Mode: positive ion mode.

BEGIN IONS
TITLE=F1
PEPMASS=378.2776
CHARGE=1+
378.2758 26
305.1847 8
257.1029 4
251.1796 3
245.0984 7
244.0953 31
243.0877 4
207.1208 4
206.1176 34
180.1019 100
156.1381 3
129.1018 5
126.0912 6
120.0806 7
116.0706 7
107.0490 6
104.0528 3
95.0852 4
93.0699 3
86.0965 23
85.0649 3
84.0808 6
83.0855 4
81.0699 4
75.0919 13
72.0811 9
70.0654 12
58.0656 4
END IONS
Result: Tentative composition C21H36N3O3+. A better scan would help confirm this. Estimated probability 0.66. It comes off at 2.4 min.
Annotated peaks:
  70.0654: C4H8N+
  72.0811: C4H10N+
  75.0919: C3H11N2+
  81.0699: C6H9+
  84.0808: C5H10N+
  86.0965: C5H12N+
  95.0852: C7H11+
  107.0490: C7H7O+
  116.0706: C5H10NO2+
  120.0806: C8H10N+
  126.0912: C7H12NO+
  129.1018: C6H13N2O+
  180.1019: C10H14NO2+ (loss of C11H22N2O)
  206.1176: C12H16NO2+ (loss of C9H20N2O)
  305.1847: C17H25N2O3+ (loss of C4H11N)
  378.2758: C21H36N3O3+ precursor

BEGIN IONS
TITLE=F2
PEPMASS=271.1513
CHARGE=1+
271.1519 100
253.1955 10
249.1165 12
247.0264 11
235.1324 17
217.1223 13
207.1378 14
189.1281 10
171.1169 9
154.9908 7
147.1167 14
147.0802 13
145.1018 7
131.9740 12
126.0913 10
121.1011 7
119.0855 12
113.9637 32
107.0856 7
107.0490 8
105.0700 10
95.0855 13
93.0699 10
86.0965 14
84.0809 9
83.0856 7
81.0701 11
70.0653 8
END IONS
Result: Low-mass fragments fit 171.1169 C13H15+, 147.1167 C11H15+, 145.1018 C11H13+, 121.1011 C9H13+, 119.0855 C9H11+, 107.0856 C8H11+, 105.0700 C8H9+, 95.0855 C7H11+, 93.0699 C7H9+, 86.0965 C5H12N+, 84.0809 C5H10N+, 83.0856 C6H11+, 81.0701 C6H9+, 70.0653 C4H8N+. Commonly read as 86.0965 (leucine or isoleucine immonium), 84.0809 (lysine or pipecolate immonium), 70.0653 (proline immonium), though other structures fit. It comes off at 2.4 min.

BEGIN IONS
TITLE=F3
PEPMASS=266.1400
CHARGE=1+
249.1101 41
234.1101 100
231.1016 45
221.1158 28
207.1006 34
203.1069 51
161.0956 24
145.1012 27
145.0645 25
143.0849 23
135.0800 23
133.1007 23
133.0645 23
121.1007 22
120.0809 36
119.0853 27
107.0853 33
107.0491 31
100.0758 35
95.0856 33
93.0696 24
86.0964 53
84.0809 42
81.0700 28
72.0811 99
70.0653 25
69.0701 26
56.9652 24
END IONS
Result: Low-mass fragments fit 145.1012 C11H13+, 143.0849 C11H11+, 133.1007 C10H13+, 121.1007 C9H13+, 120.0809 C8H10N+, 119.0853 C9H11+, 107.0853 C8H11+, 95.0856 C7H11+, 93.0696 C7H9+, 86.0964 C5H12N+, 84.0809 C5H10N+, 81.0700 C6H9+, 72.0811 C4H10N+, 70.0653 C4H8N+, 69.0701 C5H9+. Commonly read as 120.0809 (phenylalanine immonium), 86.0964 (leucine or isoleucine immonium), 84.0809 (lysine or pipecolate immonium), though other structures fit. It comes off at 2.3 min.

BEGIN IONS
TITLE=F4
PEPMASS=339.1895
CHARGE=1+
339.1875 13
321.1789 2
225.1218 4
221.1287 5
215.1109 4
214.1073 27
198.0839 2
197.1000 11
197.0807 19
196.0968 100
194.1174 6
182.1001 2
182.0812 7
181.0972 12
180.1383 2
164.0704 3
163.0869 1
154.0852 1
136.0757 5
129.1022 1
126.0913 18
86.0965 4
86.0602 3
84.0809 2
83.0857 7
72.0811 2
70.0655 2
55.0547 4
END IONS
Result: Tentative composition C17H27N2O5+. A better scan would help confirm this. Estimated probability 0.50. It comes off at 2.3 min.
Annotated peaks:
  83.0857: C6H11+
  86.0965: C5H12N+
  126.0913: C7H12NO+
  136.0757: C8H10NO+
  181.0972: C9H13N2O2+ (loss of C8H14O3)
  182.0812: C9H12NO3+ (loss of C8H15NO2)
  194.1174: C11H16NO2+ (loss of C6H11NO3)
  196.0968: C10H14NO3+ (loss of C7H13NO2)
  197.0807: C10H13O4+ (loss of C7H14N2O)
  214.1073: C10H16NO4+ (loss of C7H11NO)
  221.1287: C12H17N2O2+ (loss of C5H10O3)
  339.1875: C17H27N2O5+ precursor

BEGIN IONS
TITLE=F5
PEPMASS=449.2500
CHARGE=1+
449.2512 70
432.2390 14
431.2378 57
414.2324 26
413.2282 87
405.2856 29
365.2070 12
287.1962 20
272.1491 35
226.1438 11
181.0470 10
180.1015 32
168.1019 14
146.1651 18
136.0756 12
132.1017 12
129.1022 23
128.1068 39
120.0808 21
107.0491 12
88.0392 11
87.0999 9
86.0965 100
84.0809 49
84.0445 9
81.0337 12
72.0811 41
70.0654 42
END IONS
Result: Tentative formulas, best first: C20H37N2O9+ (83% of fragment height); C21H33N6O5+ (87% of fragment height). The first would be C20H36N2O9 as [M+H]+. Under C20H37N2O9+: peaks explained: 431.2378 C20H35N2O8+, 413.2282 C20H33N2O7+, 365.2070 C19H29N2O5+, 287.1962 C14H27N2O4+, 272.1491 C13H22NO5+, 226.1438 C12H20NO3+, 180.1015 C10H14NO2+, 168.1019 C9H14NO2+, 136.0756 C8H10NO+, 132.1017 C6H14NO2+, 129.1022 C6H13N2O+, 128.1068 C7H14NO+, 120.0808 C8H10N+, 107.0491 C7H7O+, 88.0392 C3H6NO2+, 86.0965 C5H12N+, 84.0809 C5H10N+, 84.0445 C4H6NO+, 81.0337 C5H5O+, 72.0811 C4H10N+, 70.0654 C4H8N+. Losses from the precursor: H2O to 431.2378, 2 H2O to 413.2282, C6H10O5 to 287.1962. It comes off at 2.3 min.

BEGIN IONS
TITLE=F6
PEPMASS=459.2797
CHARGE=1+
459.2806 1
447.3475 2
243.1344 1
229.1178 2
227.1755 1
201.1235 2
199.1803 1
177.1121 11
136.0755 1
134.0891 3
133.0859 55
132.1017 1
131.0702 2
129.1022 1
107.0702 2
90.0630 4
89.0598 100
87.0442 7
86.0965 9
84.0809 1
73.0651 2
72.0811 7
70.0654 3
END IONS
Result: [M+H]+ of C20H42O11, probably decaethylene glycol, OCCOCCOCCOCCOCCOCCOCCOCCOCCOCCO. Estimated probability 0.90. It comes off at 2.3 min.
Structure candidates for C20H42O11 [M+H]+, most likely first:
  90% decaethylene glycol, OCCOCCOCCOCCOCCOCCOCCOCCOCCOCCO
  10% other
Annotated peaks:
  87.0442: C4H7O2+
  89.0598: C4H9O2+ (piece *CCOCCO)
  133.0859: C6H13O3+ (piece *CCOCCOCCO)
  177.1121: C8H17O4+ (piece *CCOCCOCCOCCO)
  459.2806: C20H43O11+ precursor

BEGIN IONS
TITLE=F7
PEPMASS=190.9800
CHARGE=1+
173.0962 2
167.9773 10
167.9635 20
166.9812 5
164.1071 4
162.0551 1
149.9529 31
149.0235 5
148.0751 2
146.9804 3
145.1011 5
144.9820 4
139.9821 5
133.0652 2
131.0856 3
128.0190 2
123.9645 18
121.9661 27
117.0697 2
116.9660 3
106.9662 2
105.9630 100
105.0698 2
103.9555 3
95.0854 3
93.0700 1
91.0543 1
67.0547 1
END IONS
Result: Likely inorganic or metal-containing ion. Estimated probability 0.80. It comes off at 2.3 min.

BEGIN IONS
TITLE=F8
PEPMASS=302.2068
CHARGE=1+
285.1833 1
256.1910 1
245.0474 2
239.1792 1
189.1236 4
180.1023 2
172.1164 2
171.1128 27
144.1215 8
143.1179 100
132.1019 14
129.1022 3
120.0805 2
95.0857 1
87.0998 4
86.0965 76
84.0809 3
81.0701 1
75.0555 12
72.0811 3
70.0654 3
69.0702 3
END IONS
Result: [M+H]+ of C14H27N3O4; a weak lead is Gly-Leu-Ile, CCC(C)C(NC(=O)C(CC(C)C)NC(=O)CN)C(=O)O or something close to it. Estimated probability 0.50. It comes off at 2.3 min.
Structure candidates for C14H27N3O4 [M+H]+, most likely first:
  17% Gly-Ile-Ile, CCC(C)C(NC(=O)C(NC(=O)CN)C(C)CC)C(=O)O
  5% Gly-Leu-Ile, CCC(C)C(NC(=O)C(CC(C)C)NC(=O)CN)C(=O)O
  4% Gly-Ile-Leu, CCC(C)C(NC(=O)CN)C(=O)NC(CC(C)C)C(=O)O
  74% other
Annotated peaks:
  75.0555: C2H7N2O+
  86.0965: C5H12N+
  132.1019: C6H14NO2+ (loss of C8H14N2O2)
  143.1179: C7H15N2O+ (loss of C7H13NO3)
  171.1128: C8H15N2O2+ (loss of C6H13NO2)
  189.1236: C8H17N2O3+ (loss of C6H11NO)

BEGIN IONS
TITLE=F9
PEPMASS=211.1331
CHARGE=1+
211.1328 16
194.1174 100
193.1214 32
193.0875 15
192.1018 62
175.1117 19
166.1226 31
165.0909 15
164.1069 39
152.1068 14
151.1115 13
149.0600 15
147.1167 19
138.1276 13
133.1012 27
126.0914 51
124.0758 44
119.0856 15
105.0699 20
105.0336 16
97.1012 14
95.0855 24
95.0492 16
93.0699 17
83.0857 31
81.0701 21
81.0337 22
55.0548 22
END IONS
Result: C12H19O3+; most likely C12H18O3 as [M+H]+. No structure assigned. Estimated probability 0.77. It comes off at 2.3 min.
Structure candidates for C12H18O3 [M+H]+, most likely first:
  33% Jasmonic acid, CCC=CCC1C(=O)CCC1CC(=O)O
  5% Botryosphaerinone, CCC=CCC1CC(=O)CC1CC(=O)O
  62% other
Annotated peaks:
  55.0548: C4H7+ (loss of C8H12O3)
  81.0337: C5H5O+ (loss of C7H14O2)
  81.0701: C6H9+ (loss of C6H10O3)
  83.0857: C6H11+ (loss of C6H8O3)
  93.0699: C7H9+ (loss of C5H10O3)
  95.0492: C6H7O+ (loss of C6H12O2)
  95.0855: C7H11+ (loss of C5H8O3)
  97.1012: C7H13+ (loss of C5H6O3)
  105.0336: C7H5O+ (loss of C5H14O2)
  105.0699: C8H9+ (loss of C4H10O3)
  119.0856: C9H11+ (loss of C3H8O3)
  133.1012: C10H13+ (loss of C2H6O3)
  147.1167: C11H15+ (loss of CH2O2 + H2O)
  149.0600: C9H9O2+ (loss of C3H10O)
  151.1115: C10H15O+ (loss of C2H4O2)
  165.0909: C10H13O2+ (loss of C2H6O)
  175.1117: C12H15O+ (loss of 2 H2O)
  193.1214: C12H17O2+ (loss of H2O)
  211.1328: C12H19O3+ precursor

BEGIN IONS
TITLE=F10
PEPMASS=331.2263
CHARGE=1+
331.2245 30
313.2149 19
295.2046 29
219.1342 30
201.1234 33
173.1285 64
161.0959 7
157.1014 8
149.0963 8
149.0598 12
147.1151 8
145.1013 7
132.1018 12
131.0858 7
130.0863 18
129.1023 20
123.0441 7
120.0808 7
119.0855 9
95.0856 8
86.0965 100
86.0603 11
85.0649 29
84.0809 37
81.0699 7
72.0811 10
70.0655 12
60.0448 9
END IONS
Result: Losses from the precursor: H2O to 313.2149, 2 H2O to 295.2046. Low-mass fragments fit 157.1014 C12H13+, 145.1013 C11H13+, 131.0858 C10H11+, 120.0808 C8H10N+, 119.0855 C9H11+, 95.0856 C7H11+, 86.0965 C5H12N+, 86.0603 C4H8NO+, 84.0809 C5H10N+, 81.0699 C6H9+, 72.0811 C4H10N+, 70.0655 C4H8N+, 60.0448 C2H6NO+. Commonly read as 86.0965 (leucine or isoleucine immonium), 84.0809 (lysine or pipecolate immonium), though other structures fit. It comes off at 2.3 min.

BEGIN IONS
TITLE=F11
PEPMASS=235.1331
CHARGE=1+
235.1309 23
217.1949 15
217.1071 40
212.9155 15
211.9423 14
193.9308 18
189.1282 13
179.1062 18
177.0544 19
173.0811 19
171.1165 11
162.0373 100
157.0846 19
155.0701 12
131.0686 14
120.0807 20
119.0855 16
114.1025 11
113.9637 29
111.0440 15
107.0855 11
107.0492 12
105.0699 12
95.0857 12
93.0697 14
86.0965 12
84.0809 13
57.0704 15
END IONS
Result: Losses from the precursor: CH2O2 to 189.1282, CH2O2 + H2O to 171.1165. Low-mass fragments fit 171.1165 C13H15+, 119.0855 C9H11+, 107.0855 C8H11+, 105.0699 C8H9+, 95.0857 C7H11+, 93.0697 C7H9+, 86.0965 C5H12N+, 84.0809 C5H10N+, 57.0704 C4H9+. It comes off at 2.4 min.

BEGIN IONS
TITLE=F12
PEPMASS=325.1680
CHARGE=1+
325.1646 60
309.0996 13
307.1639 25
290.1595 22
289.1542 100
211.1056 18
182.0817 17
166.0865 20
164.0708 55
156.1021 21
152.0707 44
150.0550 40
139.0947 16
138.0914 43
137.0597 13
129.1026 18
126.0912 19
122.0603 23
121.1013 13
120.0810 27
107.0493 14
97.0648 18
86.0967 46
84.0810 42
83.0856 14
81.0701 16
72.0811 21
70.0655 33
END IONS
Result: Low-mass fragments fit 156.1021 C8H14NO2+, 129.1026 C6H13N2O+, 122.0603 C7H8NO+, 121.1013 C9H13+, 120.0810 C8H10N+, 86.0967 C5H12N+, 84.0810 C5H10N+, 83.0856 C6H11+, 81.0701 C6H9+, 72.0811 C4H10N+, 70.0655 C4H8N+. Commonly read as 120.0810 (phenylalanine immonium), 86.0967 (leucine or isoleucine immonium), 84.0810 (lysine or pipecolate immonium), though other structures fit. It comes off at 2.3 min.

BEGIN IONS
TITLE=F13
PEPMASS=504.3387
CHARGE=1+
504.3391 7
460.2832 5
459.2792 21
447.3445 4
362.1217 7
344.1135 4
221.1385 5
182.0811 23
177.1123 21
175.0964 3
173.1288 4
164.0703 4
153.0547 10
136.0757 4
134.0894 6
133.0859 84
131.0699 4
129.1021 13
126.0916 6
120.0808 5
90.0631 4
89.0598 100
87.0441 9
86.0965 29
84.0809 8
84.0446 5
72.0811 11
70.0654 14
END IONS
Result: The ion is C22H50NO11+. A better scan would help confirm this. Estimated probability 0.92. It comes off at 2.3 min.
Annotated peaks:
  87.0441: C4H7O2+
  89.0598: C4H9O2+
  133.0859: C6H13O3+
  153.0547: C8H9O3+
  177.1123: C8H17O4+
  182.0811: C9H12NO3+
  221.1385: C10H21O5+
  459.2792: C20H43O11+ (loss of C2H7N)
  504.3391: C22H50NO11+ precursor

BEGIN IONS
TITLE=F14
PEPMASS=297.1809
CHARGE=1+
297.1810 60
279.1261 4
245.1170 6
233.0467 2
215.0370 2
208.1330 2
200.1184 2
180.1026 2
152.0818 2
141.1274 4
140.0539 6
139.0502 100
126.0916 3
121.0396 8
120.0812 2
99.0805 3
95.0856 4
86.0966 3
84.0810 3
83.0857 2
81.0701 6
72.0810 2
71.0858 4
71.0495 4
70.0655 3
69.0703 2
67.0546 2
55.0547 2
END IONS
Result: Tentative composition C15H25N2O4+. This spectrum alone may not be enough to confirm it. Estimated probability 0.71. It comes off at 2.4 min.
Annotated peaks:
  71.0495: C4H7O+
  71.0858: C5H11+
  81.0701: C6H9+
  121.0396: C6H5N2O+ (loss of C9H20O3)
  139.0502: C6H7N2O2+ (loss of C9H18O2)
  297.1810: C15H25N2O4+ precursor

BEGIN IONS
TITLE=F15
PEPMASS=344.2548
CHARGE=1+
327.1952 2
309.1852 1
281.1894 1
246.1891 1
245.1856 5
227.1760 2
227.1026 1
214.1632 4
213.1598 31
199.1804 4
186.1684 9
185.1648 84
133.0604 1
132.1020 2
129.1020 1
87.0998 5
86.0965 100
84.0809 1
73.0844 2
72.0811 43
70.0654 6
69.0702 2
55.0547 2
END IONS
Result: [M+H]+ of C17H33N3O4; a weak lead is Val-Leu-Ile, CCC(C)C(NC(=O)C(CC(C)C)NC(=O)C(N)C(C)C)C(=O)O or something close to it. Estimated probability 0.52. It comes off at 2.4 min.
Structure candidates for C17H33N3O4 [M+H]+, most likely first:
  6% Val-Ile-Ile, CCC(C)C(NC(=O)C(NC(=O)C(N)C(C)C)C(C)CC)C(=O)O
  4% Val-Ile-Leu, CCC(C)C(NC(=O)C(N)C(C)C)C(=O)NC(CC(C)C)C(=O)O
  3% Val-Leu-Ile, CCC(C)C(NC(=O)C(CC(C)C)NC(=O)C(N)C(C)C)C(=O)O
  87% other
Annotated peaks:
  70.0654: C4H8N+
  72.0811: C4H10N+
  86.0965: C5H12N+
  185.1648: C10H21N2O+ (loss of C7H13NO3)
  213.1598: C11H21N2O2+ (loss of C6H13NO2)
  245.1856: C12H25N2O3+ (loss of C5H9NO)

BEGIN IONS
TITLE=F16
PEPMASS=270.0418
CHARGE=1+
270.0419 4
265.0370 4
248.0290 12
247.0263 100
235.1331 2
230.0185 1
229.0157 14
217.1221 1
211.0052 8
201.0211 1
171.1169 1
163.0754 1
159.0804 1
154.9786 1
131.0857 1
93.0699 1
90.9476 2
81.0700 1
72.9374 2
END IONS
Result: Likely metal adduct ion. Estimated probability 0.51. It comes off at 2.3 min.

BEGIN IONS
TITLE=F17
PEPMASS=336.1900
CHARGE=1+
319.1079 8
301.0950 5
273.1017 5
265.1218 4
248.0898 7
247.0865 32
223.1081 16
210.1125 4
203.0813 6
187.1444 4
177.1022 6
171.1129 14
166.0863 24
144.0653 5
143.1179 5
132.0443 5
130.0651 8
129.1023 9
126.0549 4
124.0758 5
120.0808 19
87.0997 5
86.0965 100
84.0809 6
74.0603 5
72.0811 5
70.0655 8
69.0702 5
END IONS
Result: [M+H]+ of C17H25N3O4; a weak lead is Ile-Gly-Phe, CCC(C)C(N)C(=O)NCC(=O)NC(Cc1ccccc1)C(=O)O or something close to it. Estimated probability 0.56. It comes off at 2.4 min.
Structure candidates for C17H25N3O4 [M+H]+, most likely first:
  56% Ile-Gly-Phe, CCC(C)C(N)C(=O)NCC(=O)NC(Cc1ccccc1)C(=O)O
  15% Leu-Gly-Phe, CC(C)CC(N)C(=O)NCC(=O)NC(Cc1ccccc1)C(=O)O
  29% other
Annotated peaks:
  69.0702: C5H9+
  70.0655: C4H8N+
  72.0811: C4H10N+
  74.0603: C3H8NO+
  84.0809: C5H10N+
  86.0965: C5H12N+
  120.0808: C8H10N+
  124.0758: C7H10NO+
  126.0549: C6H8NO2+
  129.1023: C6H13N2O+
  130.0651: C9H8N+
  132.0443: C8H6NO+
  143.1179: C7H15N2O+ (loss of C10H11NO3)
  144.0653: C6H10NO3+ (loss of C11H16N2O)
  166.0863: C9H12NO2+ (loss of C8H14N2O2)
  171.1129: C8H15N2O2+ (loss of C9H11NO2)
  177.1022: C10H13N2O+ (loss of C7H13NO3)
  203.0813: C11H11N2O2+ (loss of C6H15NO2)
  223.1081: C11H15N2O3+ (loss of C6H11NO)

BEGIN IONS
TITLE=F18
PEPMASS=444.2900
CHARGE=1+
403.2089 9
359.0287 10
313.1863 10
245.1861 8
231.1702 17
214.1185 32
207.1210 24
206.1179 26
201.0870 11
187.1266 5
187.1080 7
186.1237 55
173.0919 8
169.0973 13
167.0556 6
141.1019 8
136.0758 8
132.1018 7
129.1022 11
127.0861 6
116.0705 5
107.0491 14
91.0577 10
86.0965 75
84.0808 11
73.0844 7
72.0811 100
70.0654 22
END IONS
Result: Low-mass fragments fit 173.0919 C7H13N2O3+, 116.0705 C5H10NO2+, 86.0965 C5H12N+, 84.0808 C5H10N+, 72.0811 C4H10N+, 70.0654 C4H8N+. Commonly read as 86.0965 (leucine or isoleucine immonium), 70.0654 (proline immonium), though other structures fit. It comes off at 2.3 min.

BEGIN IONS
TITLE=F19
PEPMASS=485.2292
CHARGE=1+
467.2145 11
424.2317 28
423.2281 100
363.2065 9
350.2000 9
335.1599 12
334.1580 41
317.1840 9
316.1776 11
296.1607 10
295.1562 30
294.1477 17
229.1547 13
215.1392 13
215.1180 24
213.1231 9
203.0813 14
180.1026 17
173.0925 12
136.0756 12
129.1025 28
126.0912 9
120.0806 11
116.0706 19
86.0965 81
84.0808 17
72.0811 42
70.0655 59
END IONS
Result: Tentative formulas, best first: C26H33N2O7+ (95% of fragment height). The first would be C26H32N2O7 as [M+H]+. Under C26H33N2O7+: fragment formulas: 423.2281 C25H31N2O4+, 363.2065 C23H27N2O2+, 334.1580 C25H20N+, 294.1477 C19H20NO2+, 229.1547 C11H21N2O3+, 215.1392 C10H19N2O3+, 215.1180 C13H15N2O+, 213.1231 C10H17N2O3+, 203.0813 C11H11N2O2+, 180.1026 C10H14NO2+, 173.0925 C7H13N2O3+, 136.0756 C8H10NO+, 129.1025 C6H13N2O+, 126.0912 C7H12NO+, 120.0806 C8H10N+, 116.0706 C5H10NO2+, 86.0965 C5H12N+, 84.0808 C5H10N+, 72.0811 C4H10N+, 70.0655 C4H8N+. It comes off at 2.3 min.

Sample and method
Organism or sample type: Rattus norvegicus
Mass spectrometer: Q Exactive
Material: feces
Study: ONR RatStudy
